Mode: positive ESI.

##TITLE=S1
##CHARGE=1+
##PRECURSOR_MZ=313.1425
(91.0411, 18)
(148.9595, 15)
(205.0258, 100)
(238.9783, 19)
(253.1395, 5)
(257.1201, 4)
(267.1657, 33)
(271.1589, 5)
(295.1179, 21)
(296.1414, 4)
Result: The ion is C19H21O4+. A better scan would help confirm this. Some main peaks are unassigned, so the spectrum may be mixed. tR 809 s.

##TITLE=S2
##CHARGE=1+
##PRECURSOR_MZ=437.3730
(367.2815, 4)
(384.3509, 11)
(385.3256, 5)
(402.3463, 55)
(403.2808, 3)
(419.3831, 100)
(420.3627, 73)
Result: Tentative composition C26H49N2O3+. A better scan would help confirm this. Some main peaks are unassigned, so the spectrum may be mixed. tR 789 s.

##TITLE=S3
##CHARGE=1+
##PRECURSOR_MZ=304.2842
(102.0549, 1)
(118.0862, 2) C5H12NO2+
(122.0811, 20) C4H12NO3+
(191.0703, 3)
(192.0736, 1)
(247.1327, 3)
(248.1363, 1)
(256.2632, 7) C16H34NO+ (CH4O2 lost)
(286.2743, 2) C17H36NO2+ (H2O lost)
(304.2844, 100) precursor
Result: Tentatively N,N-bis(2-hydroxyethyl)tridecan-1-amine oxide, CCCCCCCCCCCCC[N+]([O-])(CCO)CCO or a related isomer (C17H37NO3, [M+H]+). A better scan would help confirm this. Confidence 0.63. tR 759 s.
Ranked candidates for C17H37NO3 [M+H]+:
N,N-bis(2-hydroxyethyl)tridecan-1-amine oxide, CCCCCCCCCCCCC[N+]([O-])(CCO)CCO (0.63)
none of these (0.37)

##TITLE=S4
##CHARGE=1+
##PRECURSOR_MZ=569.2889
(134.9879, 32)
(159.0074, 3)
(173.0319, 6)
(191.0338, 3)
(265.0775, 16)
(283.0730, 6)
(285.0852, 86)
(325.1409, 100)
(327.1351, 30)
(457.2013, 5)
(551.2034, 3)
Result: Tentative composition C36H41O6+. A better scan would help confirm this. Some main peaks are unassigned, so the spectrum may be mixed. tR 763 s.

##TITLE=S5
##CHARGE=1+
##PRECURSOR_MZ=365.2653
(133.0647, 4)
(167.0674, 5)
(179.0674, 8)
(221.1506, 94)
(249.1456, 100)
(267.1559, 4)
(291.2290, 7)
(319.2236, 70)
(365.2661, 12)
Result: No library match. Candidate ion formulas, none certain: C20H38NaO4+ (90% of fragment height); C20H36F3O2+ (90% of fragment height). Neutral losses: C2H6O to 319.2236. tR 776 s.

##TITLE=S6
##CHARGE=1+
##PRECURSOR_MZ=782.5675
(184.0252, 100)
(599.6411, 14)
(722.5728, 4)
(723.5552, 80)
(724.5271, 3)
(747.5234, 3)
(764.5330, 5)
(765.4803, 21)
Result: Tentative composition C44H81NO8P+. A better scan would help confirm this. tR 768 s.

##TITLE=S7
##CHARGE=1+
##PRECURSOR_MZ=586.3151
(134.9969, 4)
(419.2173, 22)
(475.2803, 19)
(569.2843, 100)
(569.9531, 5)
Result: The ion is C36H44NO6+. A better scan would help confirm this. tR 759 s.

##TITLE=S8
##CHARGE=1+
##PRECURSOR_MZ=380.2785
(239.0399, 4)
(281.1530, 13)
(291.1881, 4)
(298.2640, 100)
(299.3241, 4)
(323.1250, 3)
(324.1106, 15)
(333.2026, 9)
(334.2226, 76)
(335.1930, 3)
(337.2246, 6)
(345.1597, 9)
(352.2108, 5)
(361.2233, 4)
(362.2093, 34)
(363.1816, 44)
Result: Tentative composition C22H38NO4+. Some main peaks are unassigned, so the spectrum may be mixed. tR 792 s.

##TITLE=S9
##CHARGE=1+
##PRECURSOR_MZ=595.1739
(121.0284, 42) C7H5O2+
(213.0544, 80) C13H9O3+
(409.1062, 100) C26H17O5+
(501.1326, 27) C32H21O6+ (C6H6O lost)
(595.1748, 38) precursor
Result: Tentative composition C38H27O7+. Confidence 0.58. tR 802 s.

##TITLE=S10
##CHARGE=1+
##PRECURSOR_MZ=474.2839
(91.0575, 6)
(99.0803, 9) C6H11O+
(119.0854, 7) C9H11+
(133.0856, 7)
(135.0800, 27) C9H11O+
(139.8472, 4)
(144.9330, 3)
(148.1006, 3)
(161.0957, 12) C11H13O+
(176.8425, 4)
(191.1066, 19) C12H15O2+
(198.2085, 5)
(199.8820, 3)
(209.1166, 100) C12H17O3+
(257.9455, 3)
(275.0874, 4)
(304.2809, 6)
(347.2129, 4)
(358.8383, 3)
(381.8822, 4)
(427.1992, 3)
(448.7166, 4)
Result: Likely formula C27H36O6 ([M+NH4]+, ion C27H40NO6+). Likely class: Benzene and substituted derivatives. Confidence 0.84. tR 793 s.

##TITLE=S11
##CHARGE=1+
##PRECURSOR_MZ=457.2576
(119.0209, 12)
(133.0454, 16)
(161.0596, 100) C10H9O2+
(175.0561, 9)
(337.1444, 3)
(439.2297, 6)
Result: Tentative composition C27H37O6+. A better scan would help confirm this. Confidence 0.79. tR 781 s.

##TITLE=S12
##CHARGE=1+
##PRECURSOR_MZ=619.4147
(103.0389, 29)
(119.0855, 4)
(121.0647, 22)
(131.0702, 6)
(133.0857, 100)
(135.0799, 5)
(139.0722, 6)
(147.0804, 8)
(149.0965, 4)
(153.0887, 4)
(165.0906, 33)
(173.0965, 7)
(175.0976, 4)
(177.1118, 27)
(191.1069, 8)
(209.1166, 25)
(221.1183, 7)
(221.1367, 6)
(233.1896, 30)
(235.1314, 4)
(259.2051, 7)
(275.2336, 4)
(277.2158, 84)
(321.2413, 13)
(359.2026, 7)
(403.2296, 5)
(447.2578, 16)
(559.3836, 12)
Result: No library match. Candidate ion formulas, none certain: C31H59N2O10+ (91% of fragment height). Fragments with one fitting formula: 133.0857 C6H13O3+, 131.0702 C6H11O3+, 121.0647 C8H9O+, 103.0389 C4H7O3+. Possible markers: 133.0857 (polyethylene glycol unit). tR 806 s.

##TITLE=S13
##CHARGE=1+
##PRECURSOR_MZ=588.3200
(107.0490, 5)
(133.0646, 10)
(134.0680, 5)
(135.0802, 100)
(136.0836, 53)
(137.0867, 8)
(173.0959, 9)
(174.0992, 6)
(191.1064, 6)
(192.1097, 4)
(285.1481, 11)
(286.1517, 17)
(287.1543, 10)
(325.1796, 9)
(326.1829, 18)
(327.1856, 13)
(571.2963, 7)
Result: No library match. No formula scored well. Fragments with one fitting formula: 135.0802 C9H11O+, 107.0490 C7H7O+. tR 764 s.

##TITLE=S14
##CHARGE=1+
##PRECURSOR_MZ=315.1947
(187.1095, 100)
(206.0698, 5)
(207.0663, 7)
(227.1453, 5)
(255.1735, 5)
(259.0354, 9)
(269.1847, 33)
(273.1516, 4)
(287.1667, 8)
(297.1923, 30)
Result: Likely formula C20H26O3 ([M+H]+, ion C20H27O3+). Some main peaks are unassigned, so the spectrum may be mixed. tR 806 s.

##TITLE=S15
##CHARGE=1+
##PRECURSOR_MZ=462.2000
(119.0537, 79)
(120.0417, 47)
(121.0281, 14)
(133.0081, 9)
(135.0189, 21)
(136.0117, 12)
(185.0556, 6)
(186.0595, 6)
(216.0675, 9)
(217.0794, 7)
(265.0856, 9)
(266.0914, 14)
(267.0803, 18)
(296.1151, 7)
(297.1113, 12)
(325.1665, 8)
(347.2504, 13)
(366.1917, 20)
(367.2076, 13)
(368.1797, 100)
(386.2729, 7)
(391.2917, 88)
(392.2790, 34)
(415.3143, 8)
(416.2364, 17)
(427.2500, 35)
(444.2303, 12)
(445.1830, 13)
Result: Tentative composition C26H28N3O5+. A better scan would help confirm this. Some main peaks are unassigned, so the spectrum may be mixed. tR 775 s.

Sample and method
Organism or sample type: Homo sapiens
Instrument: LTQ Orbitrap Velos
Preparation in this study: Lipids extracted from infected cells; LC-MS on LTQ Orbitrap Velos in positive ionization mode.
This injection: dose: MOI 5; treatment: mock infection; method: lipidomics, positive ionization, LTQ Orbitrap Velos; strain: 2B4; material: cells; time: 48 h post-infection
Project: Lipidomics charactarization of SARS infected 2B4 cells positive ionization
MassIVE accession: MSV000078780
